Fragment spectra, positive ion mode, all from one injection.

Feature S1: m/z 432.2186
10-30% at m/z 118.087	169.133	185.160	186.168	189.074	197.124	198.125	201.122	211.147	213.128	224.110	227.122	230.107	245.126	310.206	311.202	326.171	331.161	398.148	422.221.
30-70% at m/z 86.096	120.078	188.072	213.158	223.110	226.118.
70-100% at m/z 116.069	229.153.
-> Low-mass fragments fit 118.087 C5H12NO2+, 116.069 C5H10NO2+, 86.096 C5H12N+. Formula: undetermined. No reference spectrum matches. Retention time: 207 s.

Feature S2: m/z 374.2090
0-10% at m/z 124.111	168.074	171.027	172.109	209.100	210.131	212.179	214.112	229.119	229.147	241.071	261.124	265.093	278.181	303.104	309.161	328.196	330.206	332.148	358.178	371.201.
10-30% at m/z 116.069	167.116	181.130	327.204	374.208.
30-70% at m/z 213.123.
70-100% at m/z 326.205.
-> Precursor loses CH4S to 326.205. Low-mass fragments fit 116.069 C5H10NO2+. Formula: undetermined. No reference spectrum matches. Retention time: 204 s.

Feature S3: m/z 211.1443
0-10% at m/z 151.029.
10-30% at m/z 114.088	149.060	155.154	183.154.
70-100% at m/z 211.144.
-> Best ion formula, uncertain: C11H19N2O2+. Retention time: 222 s.

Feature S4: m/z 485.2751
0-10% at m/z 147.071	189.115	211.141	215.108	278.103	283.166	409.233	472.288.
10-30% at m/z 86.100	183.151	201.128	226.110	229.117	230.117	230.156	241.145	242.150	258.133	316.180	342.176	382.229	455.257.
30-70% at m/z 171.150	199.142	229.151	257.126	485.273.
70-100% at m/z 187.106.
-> C26H37N4O5+; most likely C26H36N4O5 as [M+H]+. No structure assigned. Likely class: Carboxylic acids and derivatives. This scan alone may not settle the call. Confidence 0.80. Retention time: 201 s.
Peak assignments: 171.150 = C9H19N2O+ | 183.151 = C10H19N2O+ | 187.106 = C8H15N2O3+ | 199.142 = C10H19N2O2+ | 201.128 = C14H17O+ | 211.141 = C6H19N4O4+ | 215.108 = C14H15O2+ | 229.117 = C10H17N2O4+ | 230.117 = C14H16NO2+ | 242.150 = C11H20N3O3+ | 258.133 = C12H20NO5+ | 278.103 = C14H16NO5+ | 382.229 = C19H32N3O5+ | 485.273 = C26H37N4O5+ (precursor)

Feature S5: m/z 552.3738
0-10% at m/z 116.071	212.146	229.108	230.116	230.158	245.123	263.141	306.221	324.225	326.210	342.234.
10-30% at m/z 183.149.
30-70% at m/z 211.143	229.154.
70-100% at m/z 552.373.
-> C28H50N5O6+; most likely C28H49N5O6 as [M+H]+. No structure assigned. Confidence 0.87. Retention time: 211 s.
Structure candidates for C28H49N5O6 [M+H]+, most likely first: CC(C)CC(N)C(=O)N1CCCC1C(=O)NC(CC(C)C)C(=O)N1CCCC1C(=O)NC(CC(C)C)C(=O)O (0.11) | CCC(C)C(N)C(=O)N1CCCC1C(=O)NC(C(=O)N1CCCC1C(=O)NC(C(=O)O)C(C)CC)C(C)CC (in silico) (0.04) | not listed (0.85)
Peak assignments: 116.071 = C5H10NO2+ | 183.149 = C10H19N2O+ | 211.143 = C11H19N2O2+ | 229.154 = C11H21N2O3+ | 230.116 = C14H16NO2+ | 245.123 = C9H17N4O4+ | 326.210 = C16H28N3O4+ | 342.234 = C12H32N5O6+ | 552.373 = C28H50N5O6+ (precursor)

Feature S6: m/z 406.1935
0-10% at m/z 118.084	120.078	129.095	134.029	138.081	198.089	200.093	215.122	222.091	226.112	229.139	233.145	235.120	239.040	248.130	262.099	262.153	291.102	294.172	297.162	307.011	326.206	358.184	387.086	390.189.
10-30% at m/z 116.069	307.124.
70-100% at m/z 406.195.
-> Best ion formula, uncertain: C18H29N3NaO6+. This ion alone may not settle the call. Confidence 0.71. Retention time: 220 s.
Peak assignments: 116.069 = C5H10NO2+ | 118.084 = C5H12NO2+ | 200.093 = C9H14NO4+ | 229.139 = C10H22NaO4+ | 262.099 = C7H17N3NaO6+ | 294.172 = C16H24NO4+ | 307.124 = C13H20N2NaO5+ (C5H9NO lost) | 406.195 = C18H29N3NaO6+ (precursor)

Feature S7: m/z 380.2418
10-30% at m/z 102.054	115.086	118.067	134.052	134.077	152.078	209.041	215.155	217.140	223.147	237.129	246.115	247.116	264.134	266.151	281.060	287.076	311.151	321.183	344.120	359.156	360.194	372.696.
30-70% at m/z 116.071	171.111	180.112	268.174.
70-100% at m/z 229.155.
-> Low-mass fragments fit 116.071 C5H10NO2+, 115.086 C5H11N2O+, 102.054 C4H8NO2+. Formula: undetermined. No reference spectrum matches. Retention time: 222 s.

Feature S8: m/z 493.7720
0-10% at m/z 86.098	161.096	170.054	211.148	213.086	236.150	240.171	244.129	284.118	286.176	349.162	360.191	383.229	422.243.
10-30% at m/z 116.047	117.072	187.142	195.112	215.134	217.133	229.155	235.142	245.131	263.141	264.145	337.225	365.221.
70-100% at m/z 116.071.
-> Low-mass fragments fit 116.071 C5H10NO2+, 86.098 C5H12N+. Formula: undetermined. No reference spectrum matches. Retention time: 218 s.

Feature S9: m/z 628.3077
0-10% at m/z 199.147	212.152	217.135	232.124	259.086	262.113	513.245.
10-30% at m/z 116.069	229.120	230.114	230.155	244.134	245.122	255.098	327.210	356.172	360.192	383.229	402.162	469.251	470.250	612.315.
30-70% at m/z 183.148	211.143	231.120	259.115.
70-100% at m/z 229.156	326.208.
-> Best ion formula, uncertain: C27H46N7O8S+. The call may need more than this one scan. Confidence 0.53. Retention time: 215 s.
Peak assignments: 183.148 = C10H19N2O+ | 199.147 = C15H19+ | 211.143 = C11H19N2O2+

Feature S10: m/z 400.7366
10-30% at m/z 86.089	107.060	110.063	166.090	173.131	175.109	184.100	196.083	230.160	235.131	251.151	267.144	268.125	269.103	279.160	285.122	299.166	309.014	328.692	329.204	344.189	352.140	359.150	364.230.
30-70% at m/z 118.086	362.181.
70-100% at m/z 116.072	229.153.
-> Low-mass fragments fit 118.086 C5H12NO2+, 116.072 C5H10NO2+. Formula: undetermined. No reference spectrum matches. Retention time: 222 s.

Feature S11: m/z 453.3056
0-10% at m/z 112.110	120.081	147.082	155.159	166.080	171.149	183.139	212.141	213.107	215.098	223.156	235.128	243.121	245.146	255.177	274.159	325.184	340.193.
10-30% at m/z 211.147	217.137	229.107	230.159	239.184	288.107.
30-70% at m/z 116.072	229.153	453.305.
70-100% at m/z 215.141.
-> Best ion formula, uncertain: C23H41N4O5+. This scan alone may not settle the call. Confidence 0.77. Retention time: 197 s.
Peak assignments: 116.072 = C5H10NO2+ | 120.081 = C8H10N+ | 171.149 = C9H19N2O+ | 183.139 = C11H19O2+ | 211.147 = C16H19+ | 229.153 = C11H21N2O3+ | 235.128 = C9H19N2O5+ | 239.184 = C12H23N4O+ | 243.121 = C12H19O5+ | 325.184 = C15H25N4O4+ | 453.305 = C23H41N4O5+ (precursor)

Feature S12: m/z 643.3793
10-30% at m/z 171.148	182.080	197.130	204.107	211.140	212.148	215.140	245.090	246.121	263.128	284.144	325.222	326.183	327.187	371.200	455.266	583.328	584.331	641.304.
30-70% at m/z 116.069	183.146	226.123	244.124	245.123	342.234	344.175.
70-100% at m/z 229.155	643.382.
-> C33H51N6O7+; most likely C33H50N6O7 as [M+H]+. No structure assigned. Likely class: Polypeptides. This scan alone may not settle the call. Confidence 0.86. Retention time: 218 s.
Structure candidates for C33H50N6O7 [M+H]+, most likely first: CCC(C)C(NC(=O)C1CCCN1C(=O)C(Cc1ccccc1)NC(=O)C1CCCN1C(=O)CN)C(=O)NC(CC(C)C)C(=O)O (0.16) | CCC(C)C(NC(=O)C(NC(=O)C1CCCN1C(=O)C(Cc1ccccc1)NC(=O)C1CCCN1C(=O)CN)C(C)CC)C(=O)O (0.11) | not listed (0.73)
Peak assignments: 171.148 = C9H19N2O+ | 182.080 = C9H12NO3+ | 204.107 = C6H14N5O3+ | 211.140 = C6H19N4O4+ | 215.140 = C10H19N2O3+ | 226.123 = C15H16NO+ | 229.155 = C11H21N2O3+ | 244.124 = C5H18N5O6+ | 245.123 = C9H17N4O4+ | 344.175 = C22H22N3O+ | 583.328 = C30H43N6O6+ (C3H8O lost) | 584.331 = C32H46N3O7+ (CH5N3 lost) | 643.382 = C33H51N6O7+ (precursor)

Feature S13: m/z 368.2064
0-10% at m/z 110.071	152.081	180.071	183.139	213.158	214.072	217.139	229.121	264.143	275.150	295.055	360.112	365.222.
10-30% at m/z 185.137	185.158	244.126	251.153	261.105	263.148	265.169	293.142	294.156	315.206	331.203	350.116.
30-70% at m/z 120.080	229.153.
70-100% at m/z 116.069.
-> Low-mass fragments fit 116.069 C5H10NO2+. Formula: undetermined. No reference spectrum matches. Retention time: 208 s.

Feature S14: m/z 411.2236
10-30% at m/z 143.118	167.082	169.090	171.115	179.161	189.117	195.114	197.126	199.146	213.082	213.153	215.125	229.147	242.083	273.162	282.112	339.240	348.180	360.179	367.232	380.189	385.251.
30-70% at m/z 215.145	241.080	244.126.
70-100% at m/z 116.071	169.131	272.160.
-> Precursor loses CO2 to 367.232. Low-mass fragments fit 116.071 C5H10NO2+. Formula: undetermined. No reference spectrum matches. Retention time: 195 s.

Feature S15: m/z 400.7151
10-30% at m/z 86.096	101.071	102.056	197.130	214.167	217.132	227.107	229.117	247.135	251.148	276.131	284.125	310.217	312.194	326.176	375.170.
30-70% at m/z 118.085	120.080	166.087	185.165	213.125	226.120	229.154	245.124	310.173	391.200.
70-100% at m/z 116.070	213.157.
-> Low-mass fragments fit 118.085 C5H12NO2+, 116.070 C5H10NO2+, 102.056 C4H8NO2+, 101.071 C4H9N2O+, 86.096 C5H12N+. Formula: undetermined. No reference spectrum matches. Retention time: 204 s.

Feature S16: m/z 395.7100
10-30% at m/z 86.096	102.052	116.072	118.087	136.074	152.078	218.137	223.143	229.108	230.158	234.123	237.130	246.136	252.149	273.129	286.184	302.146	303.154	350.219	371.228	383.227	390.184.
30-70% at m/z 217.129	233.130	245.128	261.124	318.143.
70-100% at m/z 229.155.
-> Low-mass fragments fit 118.087 C5H12NO2+, 86.096 C5H12N+. Formula: undetermined. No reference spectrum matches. Retention time: 204 s.

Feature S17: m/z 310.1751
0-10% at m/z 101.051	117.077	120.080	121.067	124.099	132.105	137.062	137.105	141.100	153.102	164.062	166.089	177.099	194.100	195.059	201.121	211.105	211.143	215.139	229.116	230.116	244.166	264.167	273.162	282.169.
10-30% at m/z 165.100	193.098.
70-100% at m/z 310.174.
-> C15H24N3O4+; most likely C15H23N3O4 as [M+H]+. No structure assigned. Likely class: Carboxylic acids and derivatives. This scan alone may not settle the call. Confidence 0.80. Retention time: 204 s.
Peak assignments: 120.080 = C8H10N+ | 153.102 = C8H13N2O+ | 165.100 = C9H13N2O+ | 193.098 = C10H13N2O2+ | 201.121 = C9H17N2O3+ | 211.105 = C10H15N2O3+ (C5H9NO lost) | 215.139 = C10H19N2O3+ (C5H5NO lost) | 229.116 = C10H17N2O4+ (C5H7N lost) | 264.167 = C14H22N3O2+ (CH2O2 lost) | 310.174 = C15H24N3O4+ (precursor)

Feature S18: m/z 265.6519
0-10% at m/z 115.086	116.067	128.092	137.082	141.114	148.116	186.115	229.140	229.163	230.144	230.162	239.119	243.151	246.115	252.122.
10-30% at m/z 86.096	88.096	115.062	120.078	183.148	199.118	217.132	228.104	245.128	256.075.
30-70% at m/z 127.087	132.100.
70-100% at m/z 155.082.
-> Formula: undetermined. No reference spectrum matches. Retention time: 188 s.

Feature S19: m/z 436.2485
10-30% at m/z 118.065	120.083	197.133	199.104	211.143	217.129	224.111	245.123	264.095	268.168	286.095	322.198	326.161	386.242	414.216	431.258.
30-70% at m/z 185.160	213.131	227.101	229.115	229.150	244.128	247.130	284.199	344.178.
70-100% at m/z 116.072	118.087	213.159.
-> Low-mass fragments fit 118.087 C5H12NO2+, 116.072 C5H10NO2+. Formula: undetermined. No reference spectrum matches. Retention time: 208 s.

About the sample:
Organism or sample type: Staphylococcus epidermidis
Mass spectrometer: maXis
Extract: methanol
Medium: Tryptic Soy Broth
Material: bacterial culture supernatant extract
Setting: healthy human skin isolate
Data set: Staphylococcus healthy skin isolates
Accession: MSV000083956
